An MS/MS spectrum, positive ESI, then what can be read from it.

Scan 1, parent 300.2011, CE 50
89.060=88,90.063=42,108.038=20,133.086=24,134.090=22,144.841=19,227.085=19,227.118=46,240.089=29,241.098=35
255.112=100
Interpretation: Composition C12H30NO7+; not identified further. This ion alone may not settle the call. Some main peaks are unassigned, so the spectrum may be mixed. Eluted at 56 s.

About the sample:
Organism: Homo sapiens (uninfected)
MS platform: Thermo Orbitrap Exploris 240
Sample: health: uninfected; material: red blood cells; time: 8 h; dose: 41 µM; chromatography: HILIC; Atlantis Premier BEH Z-HILIC (100 x 2.1mm, 1.7um)
Title: A Metabolite-Based Resistance Mechanism Against Malaria
